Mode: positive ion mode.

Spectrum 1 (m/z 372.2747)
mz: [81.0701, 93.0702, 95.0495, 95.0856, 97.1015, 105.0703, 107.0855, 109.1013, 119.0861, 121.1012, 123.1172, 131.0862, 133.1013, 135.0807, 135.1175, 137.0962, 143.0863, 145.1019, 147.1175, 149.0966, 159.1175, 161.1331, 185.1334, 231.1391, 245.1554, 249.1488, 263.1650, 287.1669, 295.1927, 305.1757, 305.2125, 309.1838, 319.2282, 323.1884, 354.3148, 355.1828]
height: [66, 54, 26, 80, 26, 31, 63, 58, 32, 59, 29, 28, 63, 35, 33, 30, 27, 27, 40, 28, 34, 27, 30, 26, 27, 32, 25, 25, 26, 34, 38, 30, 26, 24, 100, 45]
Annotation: Likely formula C20H34O5 ([M+NH4]+, ion C20H38NO5+). RT 10.1 min.
Peak formulas, by exact mass: m/z 81.0701 C6H9+; m/z 93.0702 C7H9+; m/z 95.0495 C6H7O+; m/z 95.0856 C7H11+; m/z 97.1015 C7H13+; m/z 105.0703 C8H9+; m/z 107.0855 C8H11+; m/z 109.1013 C8H13+; m/z 119.0861 C9H11+; m/z 121.1012 C9H13+; m/z 123.1172 C9H15+; m/z 131.0862 C10H11+; m/z 133.1013 C10H13+; m/z 135.0807 C9H11O+; m/z 135.1175 C10H15+; m/z 137.0962 C9H13O+; m/z 143.0863 C11H11+; m/z 145.1019 C11H13+; m/z 147.1175 C11H15+; m/z 149.0966 C10H13O+; m/z 159.1175 C12H15+; m/z 161.1331 C12H17+; m/z 185.1334 C14H17+

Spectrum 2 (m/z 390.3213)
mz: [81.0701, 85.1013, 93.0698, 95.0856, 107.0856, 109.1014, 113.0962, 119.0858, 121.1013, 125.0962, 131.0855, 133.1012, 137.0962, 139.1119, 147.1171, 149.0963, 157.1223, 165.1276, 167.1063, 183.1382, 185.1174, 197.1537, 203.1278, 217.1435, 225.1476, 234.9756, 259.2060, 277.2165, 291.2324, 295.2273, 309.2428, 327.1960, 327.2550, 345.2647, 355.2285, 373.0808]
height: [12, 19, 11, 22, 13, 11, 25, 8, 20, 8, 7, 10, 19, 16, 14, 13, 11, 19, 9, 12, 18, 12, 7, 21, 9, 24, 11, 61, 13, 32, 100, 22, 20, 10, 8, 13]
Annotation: Best ion formula, uncertain: C21H44NO5+. RT 10.2 min.
Peak formulas, by exact mass: m/z 81.0701 C6H9+; m/z 85.1013 C6H13+; m/z 93.0698 C7H9+; m/z 95.0856 C7H11+; m/z 107.0856 C8H11+; m/z 109.1014 C8H13+; m/z 113.0962 C7H13O+; m/z 119.0858 C9H11+; m/z 121.1013 C9H13+; m/z 125.0962 C8H13O+; m/z 131.0855 C10H11+; m/z 133.1012 C10H13+; m/z 137.0962 C9H13O+; m/z 139.1119 C9H15O+; m/z 147.1171 C11H15+; m/z 149.0963 C10H13O+; m/z 157.1223 C9H17O2+; m/z 165.1276 C11H17O+; m/z 167.1063 C10H15O2+; m/z 183.1382 C11H19O2+; m/z 185.1174 C10H17O3+; m/z 197.1537 C12H21O2+; m/z 203.1278 C10H19O4+; m/z 217.1435 C11H21O4+; m/z 259.2060 C18H27O+; m/z 277.2165 C18H29O2+; m/z 291.2324 C19H31O2+ loss of C2H13NO3; m/z 295.2273 C18H31O3+ loss of C3H13NO2; m/z 309.2428 C19H33O3+ loss of C2H11NO2; m/z 345.2647 C19H37O5+ loss of C2H7N

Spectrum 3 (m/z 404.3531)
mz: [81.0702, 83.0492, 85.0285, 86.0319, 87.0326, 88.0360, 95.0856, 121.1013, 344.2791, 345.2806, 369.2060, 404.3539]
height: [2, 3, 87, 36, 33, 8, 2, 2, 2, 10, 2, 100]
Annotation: Neutral losses: C3H9N to 345.2806. Small ions: 85.0285 C4H5O2+. Formula: undetermined. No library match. RT 10.1 min.

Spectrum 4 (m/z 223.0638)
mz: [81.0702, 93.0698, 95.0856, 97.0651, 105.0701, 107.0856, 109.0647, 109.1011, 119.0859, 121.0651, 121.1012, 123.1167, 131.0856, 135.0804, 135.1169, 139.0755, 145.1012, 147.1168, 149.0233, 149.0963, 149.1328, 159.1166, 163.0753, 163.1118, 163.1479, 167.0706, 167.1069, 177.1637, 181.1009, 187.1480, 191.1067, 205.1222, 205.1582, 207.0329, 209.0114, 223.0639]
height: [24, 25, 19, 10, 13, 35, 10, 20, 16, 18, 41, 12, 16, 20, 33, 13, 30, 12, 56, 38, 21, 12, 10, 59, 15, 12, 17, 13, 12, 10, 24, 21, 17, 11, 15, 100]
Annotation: Small ions: 135.0804 C9H11O+, 131.0856 C10H11+, 121.0651 C8H9O+, 119.0859 C9H11+, 109.0647 C7H9O+, 107.0856 C8H11+, 105.0701 C8H9+, 97.0651 C6H9O+, 95.0856 C7H11+, 93.0698 C7H9+, 81.0702 C6H9+. Formula: undetermined. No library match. RT 10.0 min.

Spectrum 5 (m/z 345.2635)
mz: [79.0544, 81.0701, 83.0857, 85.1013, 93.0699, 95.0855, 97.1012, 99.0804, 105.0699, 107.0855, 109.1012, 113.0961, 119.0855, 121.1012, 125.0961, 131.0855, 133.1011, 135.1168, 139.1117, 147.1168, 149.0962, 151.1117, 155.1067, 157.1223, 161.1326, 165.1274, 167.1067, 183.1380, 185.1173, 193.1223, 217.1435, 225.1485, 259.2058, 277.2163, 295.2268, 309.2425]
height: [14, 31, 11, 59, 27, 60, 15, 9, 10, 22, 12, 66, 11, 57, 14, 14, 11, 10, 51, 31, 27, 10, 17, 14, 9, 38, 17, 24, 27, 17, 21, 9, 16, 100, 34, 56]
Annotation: A weak lead: FA 18:1;O3 methyl ester, C19H36O5, [M+H]+. RT 10.2 min.
Peak formulas, by exact mass: m/z 79.0544 C6H7+; m/z 81.0701 C6H9+; m/z 83.0857 C6H11+; m/z 85.1013 C6H13+; m/z 93.0699 C7H9+; m/z 95.0855 C7H11+; m/z 97.1012 C7H13+; m/z 99.0804 C6H11O+; m/z 105.0699 C8H9+; m/z 107.0855 C8H11+; m/z 109.1012 C8H13+; m/z 113.0961 C7H13O+; m/z 119.0855 C9H11+; m/z 121.1012 C9H13+; m/z 125.0961 C8H13O+; m/z 131.0855 C10H11+; m/z 133.1011 C10H13+; m/z 135.1168 C10H15+; m/z 139.1117 C9H15O+; m/z 147.1168 C11H15+; m/z 149.0962 C10H13O+; m/z 151.1117 C10H15O+; m/z 155.1067 C9H15O2+; m/z 157.1223 C9H17O2+; m/z 161.1326 C12H17+; m/z 165.1274 C11H17O+; m/z 167.1067 C10H15O2+; m/z 183.1380 C11H19O2+; m/z 185.1173 C10H17O3+; m/z 217.1435 C11H21O4+; m/z 259.2058 C18H27O+ loss of CH10O4; m/z 277.2163 C18H29O2+ loss of CH8O3; m/z 295.2268 C18H31O3+ loss of CH6O2; m/z 309.2425 C19H33O3+ loss of 2 H2O

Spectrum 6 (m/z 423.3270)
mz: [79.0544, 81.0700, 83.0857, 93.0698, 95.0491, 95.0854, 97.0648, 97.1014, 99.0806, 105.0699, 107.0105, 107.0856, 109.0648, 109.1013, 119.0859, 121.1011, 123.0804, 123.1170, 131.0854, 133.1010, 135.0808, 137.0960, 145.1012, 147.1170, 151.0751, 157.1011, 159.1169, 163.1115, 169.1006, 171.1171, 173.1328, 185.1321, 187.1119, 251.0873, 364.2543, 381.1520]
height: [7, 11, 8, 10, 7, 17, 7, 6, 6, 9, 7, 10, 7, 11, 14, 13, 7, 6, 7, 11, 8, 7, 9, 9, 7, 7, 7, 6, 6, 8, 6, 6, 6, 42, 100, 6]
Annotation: Neutral losses: C3H9N to 364.2543. Small ions: 173.1328 C13H17+, 171.1171 C13H15+, 163.1115 C11H15O+, 159.1169 C12H15+, 157.1011 C12H13+, 147.1170 C11H15+, 145.1012 C11H13+, 137.0960 C9H13O+, 135.0808 C9H11O+, 133.1010 C10H13+, 131.0854 C10H11+, 123.1170 C9H15+, 123.0804 C8H11O+, 121.1011 C9H13+, 119.0859 C9H11+, 109.1013 C8H13+, 109.0648 C7H9O+, 107.0856 C8H11+, 105.0699 C8H9+, 99.0806 C6H11O+, 97.1014 C7H13+, 97.0648 C6H9O+, 95.0854 C7H11+, 95.0491 C6H7O+, 93.0698 C7H9+, 83.0857 C6H11+, 81.0700 C6H9+, 79.0544 C6H7+. Formula: undetermined. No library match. RT 10.1 min.

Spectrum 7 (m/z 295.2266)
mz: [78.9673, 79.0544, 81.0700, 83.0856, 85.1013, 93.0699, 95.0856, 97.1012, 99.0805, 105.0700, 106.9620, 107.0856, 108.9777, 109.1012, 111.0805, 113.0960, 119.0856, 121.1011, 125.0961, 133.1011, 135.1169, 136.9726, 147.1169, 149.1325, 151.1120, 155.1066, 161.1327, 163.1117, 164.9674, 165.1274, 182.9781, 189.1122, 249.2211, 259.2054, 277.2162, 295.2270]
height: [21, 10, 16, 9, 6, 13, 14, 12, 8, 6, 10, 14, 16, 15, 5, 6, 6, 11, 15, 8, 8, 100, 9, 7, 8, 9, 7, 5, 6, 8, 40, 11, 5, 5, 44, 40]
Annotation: Likely formula C18H30O3 ([M+H]+, ion C18H31O3+). RT 10.2 min.

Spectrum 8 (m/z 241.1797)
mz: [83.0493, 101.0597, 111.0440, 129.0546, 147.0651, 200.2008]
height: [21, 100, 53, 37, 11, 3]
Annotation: [M+H-H2O]+ of C14H26O4; best candidate, uncertain: dibutyladipate, CCCCOC(=O)CCCCC(=O)OCCCC. RT 10.1 min.
Peak formulas, by exact mass: m/z 83.0493 C5H7O+; m/z 101.0597 C5H9O2+; m/z 111.0440 C6H7O2+; m/z 129.0546 C6H9O3+
Candidates for C14H26O4 [M+H-H2O]+, with the chance of each: dibutyladipate, CCCCOC(=O)CCCCC(=O)OCCCC, p=0.52; Diisobutyl adipate, CC(C)COC(=O)CCCCC(=O)OCC(C)C, p=0.10; 6-octoxy-6-oxohexanoic acid, CCCCCCCCOC(=O)CCCCC(=O)O, p=0.05; Mono(2-ethylhexyl) adipate, CCCCC(CC)COC(=O)CCCCC(=O)O, p=0.05; other, p=0.28

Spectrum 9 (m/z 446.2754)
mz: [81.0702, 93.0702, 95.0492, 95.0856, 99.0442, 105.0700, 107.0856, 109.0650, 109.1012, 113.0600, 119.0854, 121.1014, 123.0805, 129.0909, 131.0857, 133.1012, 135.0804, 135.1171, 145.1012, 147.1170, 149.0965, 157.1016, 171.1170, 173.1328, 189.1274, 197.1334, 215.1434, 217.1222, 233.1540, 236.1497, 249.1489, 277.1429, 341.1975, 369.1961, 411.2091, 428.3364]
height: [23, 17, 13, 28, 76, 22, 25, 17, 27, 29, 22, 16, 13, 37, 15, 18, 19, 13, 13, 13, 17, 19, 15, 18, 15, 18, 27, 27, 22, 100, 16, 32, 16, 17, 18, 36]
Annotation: Best ion formula, uncertain: C22H40NO8+. RT 10.0 min.
Peak formulas, by exact mass: m/z 81.0702 C6H9+; m/z 93.0702 C7H9+; m/z 95.0492 C6H7O+; m/z 95.0856 C7H11+; m/z 99.0442 C5H7O2+; m/z 105.0700 C8H9+; m/z 107.0856 C8H11+; m/z 109.0650 C7H9O+; m/z 109.1012 C8H13+; m/z 113.0600 C6H9O2+; m/z 119.0854 C9H11+; m/z 121.1014 C9H13+; m/z 123.0805 C8H11O+; m/z 129.0909 C7H13O2+; m/z 131.0857 C10H11+; m/z 133.1012 C10H13+; m/z 135.0804 C9H11O+; m/z 135.1171 C10H15+; m/z 145.1012 C11H13+; m/z 147.1170 C11H15+; m/z 149.0965 C10H13O+; m/z 157.1016 C12H13+; m/z 171.1170 C13H15+; m/z 173.1328 C13H17+; m/z 189.1274 C13H17O+; m/z 197.1334 C15H17+; m/z 215.1434 C15H19O+; m/z 217.1222 C14H17O2+; m/z 233.1540 C15H21O2+; m/z 236.1497 C10H22NO5+

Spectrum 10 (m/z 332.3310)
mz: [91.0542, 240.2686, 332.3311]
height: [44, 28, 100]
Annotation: Benzyl-dimethyl-tetradecylammonium, CCCCCCCCCCCCCC[N+](C)(C)Cc1ccccc1 or a close isomer (C23H42N, [M]+). RT 10.2 min.
Peak formulas, by exact mass: m/z 91.0542 C7H7+; m/z 240.2686 C16H34N+ loss of C7H8; m/z 332.3311 precursor
Candidates for C23H42N [M]+, with the chance of each: Benzyl-dimethyl-tetradecylammonium, CCCCCCCCCCCCCC[N+](C)(C)Cc1ccccc1, p=0.97; other, p=0.03

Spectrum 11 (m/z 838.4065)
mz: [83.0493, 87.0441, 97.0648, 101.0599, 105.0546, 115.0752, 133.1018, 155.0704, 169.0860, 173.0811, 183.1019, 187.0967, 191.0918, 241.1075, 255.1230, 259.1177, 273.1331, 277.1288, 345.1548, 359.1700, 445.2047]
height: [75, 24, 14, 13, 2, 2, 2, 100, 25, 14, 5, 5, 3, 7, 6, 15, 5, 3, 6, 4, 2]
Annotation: Likely formula C38H60O19 ([M+NH4]+, ion C38H64NO19+). RT 10.0 min.
Peak formulas, by exact mass: m/z 83.0493 C5H7O+; m/z 87.0441 C4H7O2+; m/z 97.0648 C6H9O+; m/z 101.0599 C5H9O2+; m/z 155.0704 C8H11O3+; m/z 169.0860 C9H13O3+; m/z 173.0811 C8H13O4+; m/z 183.1019 C10H15O3+; m/z 187.0967 C9H15O4+; m/z 241.1075 C12H17O5+; m/z 255.1230 C13H19O5+; m/z 259.1177 C12H19O6+; m/z 273.1331 C13H21O6+; m/z 345.1548 C16H25O8+

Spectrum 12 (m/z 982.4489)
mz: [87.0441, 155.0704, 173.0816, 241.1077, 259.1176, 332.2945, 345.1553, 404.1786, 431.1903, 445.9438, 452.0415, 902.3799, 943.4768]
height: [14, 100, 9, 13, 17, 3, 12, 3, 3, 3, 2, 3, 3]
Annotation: Likely formula C44H68O23 ([M+NH4]+, ion C44H72NO23+). RT 10.0 min.
Peak formulas, by exact mass: m/z 87.0441 C4H7O2+; m/z 155.0704 C8H11O3+; m/z 173.0816 C8H13O4+; m/z 241.1077 C12H17O5+; m/z 259.1176 C12H19O6+; m/z 345.1553 C16H25O8+
Candidates for C44H68O23 [M+NH4]+, with the chance of each: CC(O)CC(=O)OC(C)CC(=O)OC(C)CC(=O)OC(C)CC(=O)OC(C)CC(=O)OC(C)CC(=O)OC(C)CC(=O)OC(C)CC(=O)OC(C)CC(=O)OC(C)CC(=O)OC(C)CC(=O)O (in silico), p=0.20; other, p=0.80

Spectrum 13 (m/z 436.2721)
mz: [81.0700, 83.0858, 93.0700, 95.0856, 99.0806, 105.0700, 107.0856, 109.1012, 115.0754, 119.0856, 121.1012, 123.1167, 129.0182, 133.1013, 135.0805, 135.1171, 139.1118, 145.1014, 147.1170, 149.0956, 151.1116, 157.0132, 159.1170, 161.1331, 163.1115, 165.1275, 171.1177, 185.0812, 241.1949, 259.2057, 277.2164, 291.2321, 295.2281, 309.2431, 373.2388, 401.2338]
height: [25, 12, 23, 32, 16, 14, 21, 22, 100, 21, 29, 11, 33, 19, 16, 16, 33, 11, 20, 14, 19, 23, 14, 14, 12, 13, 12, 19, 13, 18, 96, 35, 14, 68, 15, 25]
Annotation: Candidate ion formulas, none certain: C21H42NO6S+ (score 0.56, explains 95%). Under C21H42NO6S+: fragments: 309.2431 C19H33O3+, 291.2321 C19H31O2+, 277.2164 C18H29O2+, 259.2057 C18H27O+, 241.1949 C18H25+, 185.0812 C9H13O4+, 171.1177 C13H15+, 165.1275 C11H17O+, 163.1115 C11H15O+, 161.1331 C12H17+, 159.1170 C12H15+, 157.0132 C6H5O5+, 151.1116 C10H15O+, 149.0956 C10H13O+, 147.1170 C11H15+, 145.1014 C11H13+, 139.1118 C9H15O+, 135.1171 C10H15+, 135.0805 C9H11O+, 133.1013 C10H13+, 129.0182 C5H5O4+, 123.1167 C9H15+, 121.1012 C9H13+, 119.0856 C9H11+, 115.0754 C6H11O2+, 109.1012 C8H13+, 107.0856 C8H11+, 105.0700 C8H9+, 99.0806 C6H11O+, 95.0856 C7H11+, 93.0700 C7H9+, 83.0858 C6H11+, 81.0700 C6H9+. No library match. RT 10.0 min.

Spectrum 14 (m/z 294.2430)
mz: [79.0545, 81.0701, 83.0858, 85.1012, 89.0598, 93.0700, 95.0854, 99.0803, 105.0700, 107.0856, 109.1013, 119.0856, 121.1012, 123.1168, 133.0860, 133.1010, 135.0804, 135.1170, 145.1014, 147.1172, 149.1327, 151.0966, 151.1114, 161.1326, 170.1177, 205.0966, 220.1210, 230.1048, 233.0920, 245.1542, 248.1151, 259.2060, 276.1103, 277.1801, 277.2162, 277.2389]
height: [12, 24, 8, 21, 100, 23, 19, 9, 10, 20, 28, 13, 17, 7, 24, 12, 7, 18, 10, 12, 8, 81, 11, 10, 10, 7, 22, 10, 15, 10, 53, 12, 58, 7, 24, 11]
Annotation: Best ion formula, uncertain: C18H32NO2+. RT 10.1 min.
Peak formulas, by exact mass: m/z 79.0545 C6H7+; m/z 81.0701 C6H9+; m/z 83.0858 C6H11+; m/z 85.1012 C6H13+; m/z 93.0700 C7H9+; m/z 95.0854 C7H11+; m/z 99.0803 C6H11O+; m/z 105.0700 C8H9+; m/z 107.0856 C8H11+; m/z 109.1013 C8H13+; m/z 119.0856 C9H11+; m/z 121.1012 C9H13+; m/z 123.1168 C9H15+; m/z 133.1010 C10H13+; m/z 135.0804 C9H11O+; m/z 135.1170 C10H15+; m/z 145.1014 C11H13+; m/z 147.1172 C11H15+; m/z 149.1327 C11H17+; m/z 151.1114 C10H15O+; m/z 161.1326 C12H17+; m/z 170.1177 C9H16NO2+; m/z 259.2060 C18H27O+ loss of H2O + NH3; m/z 277.2162 C18H29O2+ loss of NH3

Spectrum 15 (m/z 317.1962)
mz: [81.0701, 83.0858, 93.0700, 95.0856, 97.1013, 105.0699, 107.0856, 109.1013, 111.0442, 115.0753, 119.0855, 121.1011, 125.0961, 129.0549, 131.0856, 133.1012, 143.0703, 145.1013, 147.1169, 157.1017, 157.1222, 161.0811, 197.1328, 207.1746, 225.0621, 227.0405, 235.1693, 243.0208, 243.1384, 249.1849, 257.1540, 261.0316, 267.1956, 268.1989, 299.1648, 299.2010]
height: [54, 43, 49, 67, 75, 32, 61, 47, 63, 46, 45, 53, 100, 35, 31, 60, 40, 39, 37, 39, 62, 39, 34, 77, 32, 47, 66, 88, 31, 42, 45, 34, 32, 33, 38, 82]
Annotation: Likely formula C16H28O6 ([M+H]+, ion C16H29O6+). A better scan would help confirm this. RT 10.0 min.
Peak formulas, by exact mass: m/z 81.0701 C6H9+; m/z 83.0858 C6H11+; m/z 93.0700 C7H9+; m/z 95.0856 C7H11+; m/z 97.1013 C7H13+; m/z 105.0699 C8H9+; m/z 107.0856 C8H11+; m/z 109.1013 C8H13+; m/z 111.0442 C6H7O2+; m/z 115.0753 C6H11O2+; m/z 119.0855 C9H11+; m/z 121.1011 C9H13+; m/z 125.0961 C8H13O+; m/z 129.0549 C6H9O3+; m/z 131.0856 C10H11+; m/z 133.1012 C10H13+; m/z 143.0703 C7H11O3+; m/z 145.1013 C11H13+; m/z 147.1169 C11H15+; m/z 157.1017 C12H13+; m/z 157.1222 C9H17O2+; m/z 161.0811 C7H13O4+; m/z 197.1328 C15H17+; m/z 207.1746 C14H23O+; m/z 235.1693 C15H23O2+ loss of CH6O4

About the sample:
Source given for the study: environmental samples
Instrument: Q Exactive
Study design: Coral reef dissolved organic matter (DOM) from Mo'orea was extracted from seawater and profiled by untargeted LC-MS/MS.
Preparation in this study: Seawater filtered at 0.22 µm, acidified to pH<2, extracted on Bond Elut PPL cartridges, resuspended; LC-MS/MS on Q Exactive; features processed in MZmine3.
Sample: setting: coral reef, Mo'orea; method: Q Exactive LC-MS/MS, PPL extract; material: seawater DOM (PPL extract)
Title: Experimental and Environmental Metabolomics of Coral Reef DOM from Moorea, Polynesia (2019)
